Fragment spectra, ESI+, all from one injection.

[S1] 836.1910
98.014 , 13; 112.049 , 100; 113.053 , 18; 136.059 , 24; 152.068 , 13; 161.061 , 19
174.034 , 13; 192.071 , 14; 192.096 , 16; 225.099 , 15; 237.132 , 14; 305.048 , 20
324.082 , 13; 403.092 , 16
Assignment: Tentative composition C29H40N7O18P2+. Estimated probability 0.57. Retention time: 2.7 min.
Peaks:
237.132 C10H21O6+
Structure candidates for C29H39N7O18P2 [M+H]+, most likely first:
Cc1cn(C2CC(OP(=O)(O)OCC3OC(n4cc(C)c(=O)[nH]c4=O)CC3OP(=O)(O)OCC3OC(n4ccc(N)nc4=O)CC3O)C(CO)O2)c(=O)[nH]c1=O: 0.38
Cc1cn(C2CC(O)C(COP(=O)(O)OC3CC(n4ccc(N)nc4=O)OC3COP(=O)(O)OC3CC(n4cc(C)c(=O)[nH]c4=O)OC3CO)O2)c(=O)[nH]c1=O: 0.05
other: 0.57

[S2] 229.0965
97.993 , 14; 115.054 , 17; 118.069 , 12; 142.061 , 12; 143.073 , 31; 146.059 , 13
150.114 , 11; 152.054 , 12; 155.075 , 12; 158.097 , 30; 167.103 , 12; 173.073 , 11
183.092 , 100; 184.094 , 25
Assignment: Likely formula C13H12N2O2 ([M+H]+, ion C13H13N2O2+). Estimated probability 0.81. Retention time: 2.9 min.
Peaks:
183.092 C12H11N2+ (loss of CH2O2)
158.097 C11H12N+ (loss of C2HNO2)
146.059 C9H8NO+ (loss of C4H5NO)
143.073 C10H9N+•
115.054 C9H7+

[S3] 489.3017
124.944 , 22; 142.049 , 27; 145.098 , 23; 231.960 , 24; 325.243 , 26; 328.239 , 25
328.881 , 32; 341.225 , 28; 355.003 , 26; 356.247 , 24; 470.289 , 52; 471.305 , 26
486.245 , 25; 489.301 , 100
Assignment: By mass alone: 142.049 C6H8NO3+. Retention time: 4.6 min.

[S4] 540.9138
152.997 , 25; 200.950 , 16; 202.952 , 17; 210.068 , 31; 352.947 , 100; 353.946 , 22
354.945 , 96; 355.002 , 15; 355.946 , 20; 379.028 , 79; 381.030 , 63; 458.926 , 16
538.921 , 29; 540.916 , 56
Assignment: No confident match or formula. Retention time: 4.7 min.

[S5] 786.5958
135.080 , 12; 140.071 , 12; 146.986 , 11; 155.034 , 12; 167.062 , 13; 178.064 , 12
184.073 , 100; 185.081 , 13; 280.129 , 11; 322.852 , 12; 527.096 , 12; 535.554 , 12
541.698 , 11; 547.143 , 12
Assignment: Tentative composition C44H85NO8P+. A better scan would help confirm this. Estimated probability 0.78. Retention time: 4.9 min.
Peaks:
280.129 C11H23NO5P+
185.081 C9H13O4+
184.073 C5H15NO4P+
178.064 C13H8N+
155.034 C7H7O4+
140.071 C7H10NO2+
135.080 C9H11O+

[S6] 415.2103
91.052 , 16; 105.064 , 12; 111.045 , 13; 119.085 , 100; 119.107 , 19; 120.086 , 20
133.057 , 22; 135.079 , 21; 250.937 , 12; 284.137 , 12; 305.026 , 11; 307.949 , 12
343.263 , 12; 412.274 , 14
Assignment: Tentative composition C22H32NaO6+. Estimated probability 0.54. Retention time: 5.1 min.
Peaks:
284.137 C16H21NaO3+•
119.107 C6H15O2+
119.085 C9H11+
111.045 C6H7O2+

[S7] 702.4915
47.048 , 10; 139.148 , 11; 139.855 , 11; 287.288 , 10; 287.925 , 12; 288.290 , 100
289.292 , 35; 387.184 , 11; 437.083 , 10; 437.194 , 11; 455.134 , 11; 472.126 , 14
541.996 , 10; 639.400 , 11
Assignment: Tentative composition C41H68NO8+. A better scan would help confirm this. Retention time: 5.4 min.

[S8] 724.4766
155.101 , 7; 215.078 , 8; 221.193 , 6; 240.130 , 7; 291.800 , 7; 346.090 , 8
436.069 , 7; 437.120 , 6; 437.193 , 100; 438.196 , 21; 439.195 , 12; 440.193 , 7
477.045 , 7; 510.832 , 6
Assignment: Tentative composition C41H67NNaO8+. Another ion of the same compound would help confirm this. Estimated probability 0.72. Retention time: 5.4 min.
Peaks:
437.193 C24H30NaO6+

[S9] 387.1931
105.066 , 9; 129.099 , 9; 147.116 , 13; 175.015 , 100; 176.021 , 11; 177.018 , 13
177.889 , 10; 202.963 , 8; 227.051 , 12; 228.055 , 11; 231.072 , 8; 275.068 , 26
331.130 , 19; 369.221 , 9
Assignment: Tentative composition C21H27N2O5+. A better scan would help confirm this. Retention time: 5.5 min.

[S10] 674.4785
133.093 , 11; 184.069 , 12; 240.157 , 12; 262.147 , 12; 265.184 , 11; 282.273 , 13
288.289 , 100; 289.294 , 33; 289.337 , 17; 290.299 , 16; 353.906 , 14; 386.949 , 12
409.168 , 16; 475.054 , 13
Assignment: Tentative composition C36H69NO8P+. A better scan would help confirm this. Retention time: 5.5 min.

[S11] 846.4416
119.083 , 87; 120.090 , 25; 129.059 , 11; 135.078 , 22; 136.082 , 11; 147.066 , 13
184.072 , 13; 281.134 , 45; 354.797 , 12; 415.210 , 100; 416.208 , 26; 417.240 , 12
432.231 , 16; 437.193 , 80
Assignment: Tentative composition C48H64NO12+. Another ion of the same compound would help confirm this. Retention time: 5.6 min.

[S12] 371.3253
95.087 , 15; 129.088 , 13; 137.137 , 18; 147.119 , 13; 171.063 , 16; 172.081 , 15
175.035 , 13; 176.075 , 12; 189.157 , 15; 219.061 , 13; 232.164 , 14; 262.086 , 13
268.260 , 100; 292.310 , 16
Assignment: Tentative composition C21H43N2O3+. A better scan would help confirm this. Some main peaks are unassigned, so the spectrum may be mixed. Retention time: 5.7 min.

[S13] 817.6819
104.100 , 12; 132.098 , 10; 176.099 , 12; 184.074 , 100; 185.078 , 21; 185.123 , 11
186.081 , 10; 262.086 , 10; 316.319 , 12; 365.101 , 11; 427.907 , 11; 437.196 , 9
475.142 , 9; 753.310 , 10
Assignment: A weak lead: PC O-38:2, C46H90NO7P, [M+NH4]+. A better scan would help confirm this. Estimated probability 0.69. Retention time: 5.9 min.
Peaks:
316.319 C19H42NO2+
184.074 C5H15NO4P+

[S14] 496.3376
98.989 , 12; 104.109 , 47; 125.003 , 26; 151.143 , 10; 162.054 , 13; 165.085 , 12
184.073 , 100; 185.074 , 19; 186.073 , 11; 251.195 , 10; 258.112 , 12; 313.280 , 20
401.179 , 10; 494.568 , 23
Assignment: Tentative composition C24H51NO7P+. Retention time: 6.0 min.

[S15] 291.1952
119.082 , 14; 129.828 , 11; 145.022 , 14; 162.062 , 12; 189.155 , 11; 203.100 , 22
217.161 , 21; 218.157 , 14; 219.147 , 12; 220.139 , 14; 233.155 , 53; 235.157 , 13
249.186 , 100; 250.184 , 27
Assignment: Tentative composition C18H27O3+. Some main peaks are unassigned, so the spectrum may be mixed. Retention time: 6.0 min.

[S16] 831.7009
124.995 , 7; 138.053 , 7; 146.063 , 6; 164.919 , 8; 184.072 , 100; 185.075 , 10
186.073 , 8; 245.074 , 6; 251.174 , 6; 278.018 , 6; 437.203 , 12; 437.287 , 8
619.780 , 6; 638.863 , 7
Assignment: Tentative composition C47H96N2O7P+. A better scan would help confirm this. Estimated probability 0.69. Retention time: 6.0 min.
Peaks:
251.174 C14H23N2O2+
184.072 C5H15NO4P+

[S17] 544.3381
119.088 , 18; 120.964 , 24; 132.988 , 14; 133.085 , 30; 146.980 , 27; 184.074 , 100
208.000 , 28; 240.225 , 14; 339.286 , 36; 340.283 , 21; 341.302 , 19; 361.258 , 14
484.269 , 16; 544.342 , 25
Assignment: The ion is C28H51NO7P+. A better scan would help confirm this. Retention time: 6.1 min.

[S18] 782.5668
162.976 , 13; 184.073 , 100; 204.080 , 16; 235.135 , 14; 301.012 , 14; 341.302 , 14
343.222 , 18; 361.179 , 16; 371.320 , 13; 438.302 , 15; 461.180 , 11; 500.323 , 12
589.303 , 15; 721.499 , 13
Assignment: Probably PC 36:4, C44H80NO8P, as [M+H]+. Estimated probability 0.74. Retention time: 6.4 min.
Peaks:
721.499 C41H72NO7P+•
343.222 C15H36O6P+
235.135 C17H17N+•
204.080 C15H10N+
184.073 C5H15NO4P+

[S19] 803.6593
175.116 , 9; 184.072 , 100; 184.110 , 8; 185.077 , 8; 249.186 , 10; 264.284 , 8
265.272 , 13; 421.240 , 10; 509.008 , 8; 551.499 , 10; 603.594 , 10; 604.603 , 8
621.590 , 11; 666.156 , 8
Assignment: A weak lead: SM 40:0;O4, C45H93N2O8P, [M+H-H2O]+. A better scan would help confirm this. Estimated probability 0.69. Retention time: 6.4 min.
Peaks:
621.590 C39H77N2O3+
604.603 C40H78NO2+
551.499 C35H67O4+
249.186 C16H25O2+
184.110 C6H19NO3P+
184.072 C5H15NO4P+

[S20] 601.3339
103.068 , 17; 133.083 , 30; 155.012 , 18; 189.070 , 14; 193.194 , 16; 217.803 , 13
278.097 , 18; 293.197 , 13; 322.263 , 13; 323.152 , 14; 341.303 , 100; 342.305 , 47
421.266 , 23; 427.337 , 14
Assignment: A weak lead: LPI 18:0, C27H53O12P, [M+H]+. Retention time: 6.5 min.

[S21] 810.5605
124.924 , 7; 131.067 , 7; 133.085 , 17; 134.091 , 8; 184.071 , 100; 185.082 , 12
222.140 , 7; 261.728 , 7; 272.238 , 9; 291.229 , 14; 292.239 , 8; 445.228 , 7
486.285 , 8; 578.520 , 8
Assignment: Tentative composition C45H81NO9P+. A better scan would help confirm this. Retention time: 6.6 min.

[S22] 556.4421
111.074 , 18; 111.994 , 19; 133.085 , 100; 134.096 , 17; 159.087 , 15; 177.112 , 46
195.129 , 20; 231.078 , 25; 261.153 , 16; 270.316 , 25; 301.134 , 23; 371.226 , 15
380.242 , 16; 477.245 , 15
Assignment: Tentative composition C28H62NO9+. Retention time: 6.7 min.

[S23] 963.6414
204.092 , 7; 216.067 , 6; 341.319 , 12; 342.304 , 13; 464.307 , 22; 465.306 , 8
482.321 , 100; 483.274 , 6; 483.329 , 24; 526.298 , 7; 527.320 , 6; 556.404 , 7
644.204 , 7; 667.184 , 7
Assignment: Tentative composition C46H97N2O14P2+. A better scan would help confirm this. Estimated probability 0.78. Retention time: 6.8 min.
Peaks:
556.404 C27H58NO10+
341.319 C25H41+
204.092 C5H20NO3P2+

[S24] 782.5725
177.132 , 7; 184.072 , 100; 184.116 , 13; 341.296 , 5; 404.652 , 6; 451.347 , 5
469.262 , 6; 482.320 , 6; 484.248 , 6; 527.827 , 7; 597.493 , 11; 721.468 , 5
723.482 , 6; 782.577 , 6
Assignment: Probably PC 36:4, C44H80NO8P, as [M+H]+. Estimated probability 0.74. Retention time: 6.8 min.
Peaks:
782.577 precursor
484.248 C24H39NO7P+
184.072 C5H15NO4P+

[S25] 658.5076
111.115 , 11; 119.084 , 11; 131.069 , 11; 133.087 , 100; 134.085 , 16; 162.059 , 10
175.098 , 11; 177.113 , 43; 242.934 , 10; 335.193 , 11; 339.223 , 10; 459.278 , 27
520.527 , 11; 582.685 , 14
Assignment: Tentative composition C33H72NO11+. Estimated probability 0.59. Retention time: 7.1 min.
Peaks:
459.278 C20H43O11+
177.113 C8H17O4+
175.098 C11H13NO+•
133.087 C6H13O3+
131.069 C6H11O3+
Structure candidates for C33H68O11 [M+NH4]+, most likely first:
C13-Alcohol-10-ethoxylate, CCCCCCCCCCCCCOCCOCCOCCOCCOCCOCCOCCOCCOCCOCCO: 0.18
CCCCCCCCCCCC(C)OCCOCCOCCOCCOCCOCCOCCOCCOCCOCCO: 0.03
other: 0.79

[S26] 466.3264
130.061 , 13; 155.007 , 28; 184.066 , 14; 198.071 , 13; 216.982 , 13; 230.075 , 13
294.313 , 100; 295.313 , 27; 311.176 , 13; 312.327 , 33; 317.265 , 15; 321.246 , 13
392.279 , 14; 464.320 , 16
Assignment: The ion is C23H49NO6P+. A better scan would help confirm this. Retention time: 7.1 min.

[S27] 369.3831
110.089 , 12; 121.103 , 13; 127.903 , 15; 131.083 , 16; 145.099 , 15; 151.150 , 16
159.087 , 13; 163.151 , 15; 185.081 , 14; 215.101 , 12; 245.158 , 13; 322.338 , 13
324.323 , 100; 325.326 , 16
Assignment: Tentative composition C23H49N2O+. Some main peaks are unassigned, so the spectrum may be mixed. Retention time: 7.1 min.

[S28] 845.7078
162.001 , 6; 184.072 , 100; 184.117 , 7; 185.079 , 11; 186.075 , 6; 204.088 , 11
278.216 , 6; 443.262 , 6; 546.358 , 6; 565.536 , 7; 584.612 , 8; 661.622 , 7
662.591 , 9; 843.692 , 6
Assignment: Probably PC O-40:2, C48H94NO7P, as [M+NH4]+. Estimated probability 0.74. Retention time: 7.1 min.
Peaks:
584.612 C41H78N+
184.072 C5H15NO4P+

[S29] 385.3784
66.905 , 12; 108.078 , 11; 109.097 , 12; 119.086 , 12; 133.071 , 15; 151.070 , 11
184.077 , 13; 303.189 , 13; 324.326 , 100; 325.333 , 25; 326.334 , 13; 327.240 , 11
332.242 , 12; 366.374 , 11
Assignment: Tentative composition C23H49N2O2+. Retention time: 7.2 min.

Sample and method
Study organism: Pseudomonas aeruginosa group
Acquired on: maXis
Material: sputum culture in artificial CF medium
Setting: pH 5.5
Project: WinCF pH Experiments
